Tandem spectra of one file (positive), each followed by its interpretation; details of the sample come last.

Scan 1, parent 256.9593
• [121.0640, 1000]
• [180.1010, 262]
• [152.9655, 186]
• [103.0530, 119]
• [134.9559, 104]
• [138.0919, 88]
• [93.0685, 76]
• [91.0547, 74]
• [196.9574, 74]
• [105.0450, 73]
No annotation. RT 3.6 min.

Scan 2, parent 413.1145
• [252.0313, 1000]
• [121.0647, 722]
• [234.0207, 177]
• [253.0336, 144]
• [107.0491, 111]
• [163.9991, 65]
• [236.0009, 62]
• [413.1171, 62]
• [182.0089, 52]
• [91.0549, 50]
Small ions: 121.0647 C8H9O+, 107.0491 C7H7O+. RT 3.2 min.

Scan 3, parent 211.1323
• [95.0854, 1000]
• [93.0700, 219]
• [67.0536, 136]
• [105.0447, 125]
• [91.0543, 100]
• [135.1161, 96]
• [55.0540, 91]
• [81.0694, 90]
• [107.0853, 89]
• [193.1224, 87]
Ion C12H19O3+, likely [M+H]+ of C12H18O3; structure open. RT 3.3 min.
Chance of each structure for C12H18O3 [M+H]+: CCC=C(C)CC1OC(=O)C(C)=C1OC: 0.19 | Salinilactone H, CCC(C)CCC(=O)C12CC1COC2=O: 0.04 | not listed: 0.77
Assigned peaks: 55.0540 C4H7+ | 67.0536 C5H7+ | 81.0694 C6H9+ | 91.0543 C7H7+ | 93.0700 C7H9+ | 95.0854 C7H11+ | 107.0853 C8H11+ | 135.1161 C10H15+ (loss of C2H4O3) | 193.1224 C12H17O2+ (loss of H2O)

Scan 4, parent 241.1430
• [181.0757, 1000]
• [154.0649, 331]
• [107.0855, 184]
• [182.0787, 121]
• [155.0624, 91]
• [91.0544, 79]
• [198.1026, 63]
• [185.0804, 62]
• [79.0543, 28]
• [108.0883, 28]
Small ions: 107.0855 C8H11+, 91.0544 C7H7+. RT 4.0 min.

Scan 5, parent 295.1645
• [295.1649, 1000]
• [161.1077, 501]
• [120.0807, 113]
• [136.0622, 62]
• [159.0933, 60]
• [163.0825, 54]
Candidate ion formulas, none certain: C15H23N2O4+, score 0.15. Small ions: 161.1077 C10H13N2+, 120.0807 C8H10N+. Often a marker: 120.0807 (phenylalanine immonium); isomers are possible. RT 3.3 min.

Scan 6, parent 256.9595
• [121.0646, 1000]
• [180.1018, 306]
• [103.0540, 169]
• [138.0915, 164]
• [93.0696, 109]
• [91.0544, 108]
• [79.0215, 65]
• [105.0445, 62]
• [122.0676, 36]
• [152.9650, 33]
Not annotated. RT 3.4 min.

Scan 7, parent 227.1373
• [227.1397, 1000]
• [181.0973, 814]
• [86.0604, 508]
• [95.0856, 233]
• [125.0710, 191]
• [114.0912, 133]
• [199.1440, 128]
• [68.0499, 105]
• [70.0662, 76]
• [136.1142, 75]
Ion C11H19N2O3+, likely [M+H]+ of C11H18N2O3; structure open. RT 3.4 min.
Assigned peaks: 68.0499 C4H6N+ | 86.0604 C4H8NO+ | 95.0856 C7H11+ | 114.0912 C6H12NO+ | 125.0710 C6H9N2O+ | 181.0973 C9H13N2O2+ (loss of C2H6O) | 199.1440 C10H19N2O2+ (loss of CO) | 227.1397 C11H19N2O3+ (precursor)

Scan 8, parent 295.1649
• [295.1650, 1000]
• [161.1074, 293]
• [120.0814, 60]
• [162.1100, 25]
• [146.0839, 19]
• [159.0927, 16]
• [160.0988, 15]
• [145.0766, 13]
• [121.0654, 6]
Tentative composition C15H23N2O4+. RT 3.2 min.
Assigned peaks: 120.0814 C8H10N+ | 145.0766 C9H9N2+ | 161.1074 C10H13N2+ | 295.1650 C15H23N2O4+ (precursor)

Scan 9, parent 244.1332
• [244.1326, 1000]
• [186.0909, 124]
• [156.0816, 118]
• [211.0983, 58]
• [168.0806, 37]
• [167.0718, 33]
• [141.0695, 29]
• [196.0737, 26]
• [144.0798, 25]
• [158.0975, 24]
Small ions: 141.0695 C11H9+. RT 3.5 min.

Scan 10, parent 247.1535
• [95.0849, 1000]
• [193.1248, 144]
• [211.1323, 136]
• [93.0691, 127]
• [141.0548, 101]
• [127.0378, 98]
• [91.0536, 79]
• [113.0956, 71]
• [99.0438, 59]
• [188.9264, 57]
Candidate ion formulas, none certain: C12H23O5+, score 0.48. Mass differences fit 2 H2O to 211.1323. Small ions: 99.0438 C5H7O2+, 95.0849 C7H11+. RT 3.7 min.

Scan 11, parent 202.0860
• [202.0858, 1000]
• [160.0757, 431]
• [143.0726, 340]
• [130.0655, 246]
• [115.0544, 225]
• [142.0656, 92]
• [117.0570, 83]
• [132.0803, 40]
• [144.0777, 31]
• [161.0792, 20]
[M+H]+ of C12H11NO2; best candidate, uncertain: quinolin-4-ylmethyl acetate, CC(=O)OCc1ccnc2ccccc12. RT 3.5 min.
Chance of each structure for C12H11NO2 [M+H]+: quinolin-4-ylmethyl acetate, CC(=O)OCc1ccnc2ccccc12: 0.68 | not listed: 0.32
Assigned peaks: 115.0544 C9H7+ (loss of C3H5NO2) | 117.0570 C8H7N+• | 130.0655 C9H8N+ (loss of C3H4O2) | 132.0803 C9H10N+ (loss of C3H2O2) | 142.0656 C10H8N+ (loss of C2H4O2) | 143.0726 C10H9N+• | 160.0757 C10H10NO+ (loss of C2H2O) | 202.0858 C12H12NO2+ (precursor)

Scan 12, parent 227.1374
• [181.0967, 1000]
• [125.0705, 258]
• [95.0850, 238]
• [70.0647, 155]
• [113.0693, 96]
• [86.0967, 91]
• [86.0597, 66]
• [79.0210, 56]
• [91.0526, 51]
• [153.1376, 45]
Mass differences fit C2H6O to 181.0967. Small ions: 95.0850 C7H11+, 86.0967 C5H12N+, 86.0597 C4H8NO+, 70.0647 C4H8N+. Often a marker: 70.0647 (proline immonium); isomers are possible. RT 3.4 min.

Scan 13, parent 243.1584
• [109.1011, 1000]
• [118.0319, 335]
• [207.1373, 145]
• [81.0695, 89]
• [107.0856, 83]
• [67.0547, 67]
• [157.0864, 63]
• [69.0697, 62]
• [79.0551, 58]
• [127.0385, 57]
Ion C13H23O4+, likely [M+H]+ of C13H22O4; structure open. RT 4.0 min.
Assigned peaks: 67.0547 C5H7+ | 69.0697 C5H9+ | 79.0551 C6H7+ | 81.0695 C6H9+ | 107.0856 C8H11+ | 109.1011 C8H13+ | 127.0385 C6H7O3+ | 157.0864 C8H13O3+ (loss of C5H10O) | 207.1373 C13H19O2+ (loss of 2 H2O)

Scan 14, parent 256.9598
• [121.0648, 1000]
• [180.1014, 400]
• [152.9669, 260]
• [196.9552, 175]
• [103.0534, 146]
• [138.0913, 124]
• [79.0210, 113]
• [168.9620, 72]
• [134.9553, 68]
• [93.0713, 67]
No confident match or formula. RT 3.5 min.

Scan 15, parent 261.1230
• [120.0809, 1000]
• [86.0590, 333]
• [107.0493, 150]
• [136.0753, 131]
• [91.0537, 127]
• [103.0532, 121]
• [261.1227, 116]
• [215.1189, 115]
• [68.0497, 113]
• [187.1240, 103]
[M+H]+ of C14H16N2O3; best candidate, uncertain: cyclo(Phe-4-Hyp), O=C1C(Cc2ccccc2)N=C(O)C2CC(O)CN12. Class: Carboxylic acids and derivatives. RT 3.8 min.
Chance of each structure for C14H16N2O3 [M+H]+: cyclo(Phe-4-Hyp), O=C1C(Cc2ccccc2)N=C(O)C2CC(O)CN12: 0.50 | cyclo(-L-Phe-D-6-Hyp), O=C1C(Cc2ccccc2)N=C(O)C2(O)CCCN12: 0.16 | 3S-hydroxylcyclo(S-Pro-S-Phe), O=C1NC(Cc2ccccc2)C(=O)N2C(O)CCC12: 0.04 | O=C1NC(Cc2ccccc2)C(=O)N2CCC(O)C12: 0.03 | not listed: 0.27
Assigned peaks: 68.0497 C4H6N+ | 91.0537 C7H7+ | 103.0532 C8H7+ | 107.0493 C7H7O+ | 120.0809 C8H10N+ | 136.0753 C8H10NO+ | 215.1189 C13H15N2O+ (loss of CH2O2) | 261.1227 C14H17N2O3+ (precursor)

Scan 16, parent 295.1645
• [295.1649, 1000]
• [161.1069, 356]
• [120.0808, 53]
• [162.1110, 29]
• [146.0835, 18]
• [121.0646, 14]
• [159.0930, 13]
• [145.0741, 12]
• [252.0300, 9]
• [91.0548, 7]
Tentative composition C15H23N2O4+. RT 3.2 min.
Assigned peaks: 120.0808 C8H10N+ | 121.0646 C8H9O+ | 161.1069 C10H13N2+ | 295.1649 C15H23N2O4+ (precursor)

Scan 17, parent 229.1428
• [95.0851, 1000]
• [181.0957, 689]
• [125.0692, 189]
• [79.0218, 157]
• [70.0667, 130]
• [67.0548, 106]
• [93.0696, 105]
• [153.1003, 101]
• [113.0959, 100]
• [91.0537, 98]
Small ions: 113.0959 C7H13O+, 95.0851 C7H11+, 93.0696 C7H9+, 67.0548 C5H7+. RT 3.3 min.

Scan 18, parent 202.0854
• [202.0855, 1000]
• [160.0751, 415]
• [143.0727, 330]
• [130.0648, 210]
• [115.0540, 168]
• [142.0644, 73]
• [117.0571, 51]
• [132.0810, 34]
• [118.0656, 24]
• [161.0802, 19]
[M+H]+ of C12H11NO2; best candidate, uncertain: quinolin-4-ylmethyl acetate, CC(=O)OCc1ccnc2ccccc12. RT 3.5 min.
Chance of each structure for C12H11NO2 [M+H]+: quinolin-4-ylmethyl acetate, CC(=O)OCc1ccnc2ccccc12: 0.68 | not listed: 0.32
Assigned peaks: 115.0540 C9H7+ (loss of C3H5NO2) | 118.0656 C8H8N+ (loss of C4H4O2) | 130.0648 C9H8N+ (loss of C3H4O2) | 132.0810 C9H10N+ (loss of C3H2O2) | 142.0644 C10H8N+ (loss of C2H4O2) | 143.0727 C10H9N+• | 160.0751 C10H10NO+ (loss of C2H2O) | 202.0855 C12H12NO2+ (precursor)

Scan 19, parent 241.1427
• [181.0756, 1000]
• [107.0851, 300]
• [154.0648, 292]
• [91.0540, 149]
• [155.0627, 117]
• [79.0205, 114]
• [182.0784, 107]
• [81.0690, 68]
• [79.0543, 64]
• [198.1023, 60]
Tentative composition C13H21O4+. A better scan would help confirm this. Much of the strong signal is not assigned to this ion. RT 4.0 min.

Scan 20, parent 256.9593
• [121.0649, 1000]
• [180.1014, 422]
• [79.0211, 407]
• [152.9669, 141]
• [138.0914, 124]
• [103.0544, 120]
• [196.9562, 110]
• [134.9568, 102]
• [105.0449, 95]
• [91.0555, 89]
Unassigned. RT 3.5 min.

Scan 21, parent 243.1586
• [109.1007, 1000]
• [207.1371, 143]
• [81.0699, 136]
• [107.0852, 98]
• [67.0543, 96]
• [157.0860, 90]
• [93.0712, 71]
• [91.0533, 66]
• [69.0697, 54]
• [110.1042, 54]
Ion C13H23O4+, likely [M+H]+ of C13H22O4; structure open. RT 3.9 min.
Assigned peaks: 67.0543 C5H7+ | 69.0697 C5H9+ | 81.0699 C6H9+ | 91.0533 C7H7+ | 107.0852 C8H11+ | 109.1007 C8H13+ | 157.0860 C8H13O3+ (loss of C5H10O) | 207.1371 C13H19O2+ (loss of 2 H2O)

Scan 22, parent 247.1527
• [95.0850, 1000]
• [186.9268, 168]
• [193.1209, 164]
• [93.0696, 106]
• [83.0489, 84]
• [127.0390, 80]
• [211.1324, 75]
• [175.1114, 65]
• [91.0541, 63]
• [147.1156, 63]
Ion C12H23O5+, likely [M+H]+ of C12H22O5; structure open. RT 3.9 min.
Assigned peaks: 83.0489 C5H7O+ | 91.0541 C7H7+ | 93.0696 C7H9+ | 95.0850 C7H11+ | 127.0390 C6H7O3+ | 175.1114 C12H15O+ (loss of H8O4) | 211.1324 C12H19O3+ (loss of 2 H2O)

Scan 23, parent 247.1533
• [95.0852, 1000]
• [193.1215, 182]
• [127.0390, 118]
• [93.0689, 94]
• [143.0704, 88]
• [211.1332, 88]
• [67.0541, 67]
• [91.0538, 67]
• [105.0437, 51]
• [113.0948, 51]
Ion C12H23O5+, likely [M+H]+ of C12H22O5; structure open. RT 3.9 min.
Assigned peaks: 67.0541 C5H7+ | 91.0538 C7H7+ | 93.0689 C7H9+ | 95.0852 C7H11+ | 127.0390 C6H7O3+ | 143.0704 C7H11O3+ | 193.1215 C12H17O2+ (loss of 3 H2O) | 211.1332 C12H19O3+ (loss of 2 H2O)

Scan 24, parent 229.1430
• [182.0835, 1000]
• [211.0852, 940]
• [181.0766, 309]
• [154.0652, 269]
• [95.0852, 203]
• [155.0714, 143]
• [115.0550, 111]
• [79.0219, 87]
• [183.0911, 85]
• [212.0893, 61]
Ion formula C12H21O4+; adduct and structure open. A better scan would help confirm this. Much of the strong signal is not assigned to this ion. RT 3.7 min.

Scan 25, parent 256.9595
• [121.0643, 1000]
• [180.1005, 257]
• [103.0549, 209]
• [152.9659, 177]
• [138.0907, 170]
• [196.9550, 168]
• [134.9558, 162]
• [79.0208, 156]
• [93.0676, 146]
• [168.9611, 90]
Not annotated. RT 3.5 min.

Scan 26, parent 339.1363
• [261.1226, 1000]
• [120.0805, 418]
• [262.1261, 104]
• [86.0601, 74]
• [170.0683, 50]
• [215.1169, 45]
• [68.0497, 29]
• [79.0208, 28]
Candidate ion formulas, none certain: C16H23N2O4S+, score 0.29. Small ions: 120.0805 C8H10N+, 86.0601 C4H8NO+. Often a marker: 120.0805 (phenylalanine immonium); isomers are possible. RT 3.8 min.

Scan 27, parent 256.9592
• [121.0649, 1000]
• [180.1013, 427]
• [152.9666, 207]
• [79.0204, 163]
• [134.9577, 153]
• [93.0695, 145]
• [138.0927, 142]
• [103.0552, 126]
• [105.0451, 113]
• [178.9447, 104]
No annotation. RT 3.5 min.

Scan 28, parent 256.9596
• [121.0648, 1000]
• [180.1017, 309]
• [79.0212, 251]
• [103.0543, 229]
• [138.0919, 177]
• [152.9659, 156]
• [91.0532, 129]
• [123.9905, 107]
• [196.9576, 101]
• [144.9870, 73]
No annotation. RT 3.4 min.

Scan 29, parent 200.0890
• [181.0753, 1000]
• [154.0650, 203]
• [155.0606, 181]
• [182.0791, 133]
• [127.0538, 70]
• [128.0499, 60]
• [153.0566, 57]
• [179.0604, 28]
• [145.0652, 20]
Unknown. RT 3.9 min.

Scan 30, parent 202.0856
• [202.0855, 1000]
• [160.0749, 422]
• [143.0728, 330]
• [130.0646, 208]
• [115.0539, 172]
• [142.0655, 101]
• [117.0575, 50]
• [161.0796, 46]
[M+H]+ of C12H11NO2; best candidate, uncertain: quinolin-4-ylmethyl acetate, CC(=O)OCc1ccnc2ccccc12. RT 3.6 min.
Chance of each structure for C12H11NO2 [M+H]+: quinolin-4-ylmethyl acetate, CC(=O)OCc1ccnc2ccccc12: 0.68 | not listed: 0.32
Assigned peaks: 115.0539 C9H7+ (loss of C3H5NO2) | 130.0646 C9H8N+ (loss of C3H4O2) | 142.0655 C10H8N+ (loss of C2H4O2) | 143.0728 C10H9N+• | 160.0749 C10H10NO+ (loss of C2H2O) | 202.0855 C12H12NO2+ (precursor)

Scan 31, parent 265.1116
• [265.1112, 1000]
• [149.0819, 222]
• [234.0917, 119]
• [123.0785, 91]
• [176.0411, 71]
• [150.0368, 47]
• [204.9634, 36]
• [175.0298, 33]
Tentative composition C12H17N4OS+. RT 3.4 min.
Assigned peaks: 123.0785 C6H9N3+• | 149.0819 C7H9N4+ | 150.0368 C8H8NS+ | 176.0411 C9H8N2S+• | 265.1112 C12H17N4OS+ (precursor)

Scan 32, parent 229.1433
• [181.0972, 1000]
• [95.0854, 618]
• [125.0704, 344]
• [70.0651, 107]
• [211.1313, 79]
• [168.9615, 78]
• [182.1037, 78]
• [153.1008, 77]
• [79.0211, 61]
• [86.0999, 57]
Small ions: 95.0854 C7H11+, 70.0651 C4H8N+. RT 3.3 min.

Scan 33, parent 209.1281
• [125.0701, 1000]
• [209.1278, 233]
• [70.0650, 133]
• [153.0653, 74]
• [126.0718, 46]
Tentative composition C11H17N2O2+. The call may need more than this one scan. RT 3.8 min.
Assigned peaks: 70.0650 C4H8N+ | 125.0701 C6H9N2O+ (loss of C5H8O) | 153.0653 C7H9N2O2+ (loss of C4H8) | 209.1278 C11H17N2O2+ (precursor)

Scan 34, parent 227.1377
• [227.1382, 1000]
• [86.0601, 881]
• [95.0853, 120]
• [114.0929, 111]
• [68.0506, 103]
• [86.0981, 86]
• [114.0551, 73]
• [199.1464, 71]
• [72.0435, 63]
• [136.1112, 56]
Ion C11H19N2O3+, likely [M+H]+ of C11H18N2O3; structure open. A better scan would help confirm this. RT 3.4 min.
Chance of each structure for C11H18N2O3 [M+H]+: CC(C)CC1NC(=O)C2C(O)CCN2C1=O: 0.19 | cyclo(L-Leu-L-4-Hyp), CC(C)CC1NC(=O)C2CC(O)CN2C1=O: 0.09 | cyclo(2-Hydroxy-Pro-Leu), CC(C)CC1NC(=O)C2(O)CCCN2C1=O: 0.06 | CCC(C)C1NC(=O)C2C(O)CCN2C1=O: 0.05 | CC(C)CC1N=C(O)C2CCC(O)N2C1=O: 0.04 | not listed: 0.57
Assigned peaks: 72.0435 C3H6NO+ | 86.0601 C4H8NO+ | 95.0853 C7H11+ | 114.0551 C5H8NO2+ | 136.1112 C9H14N+ (loss of C2H5NO3) | 227.1382 C11H19N2O3+ (precursor)

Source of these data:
Organism or sample type: Streptomyces coelicolor
MS platform: ESI-qQTOF Impact II
Sample metadata: genotype: host without cluster; extract: ethyl acetate crude extract; method: positive mode LC-MS/MS; strain: M1146; medium: A1 medium
Data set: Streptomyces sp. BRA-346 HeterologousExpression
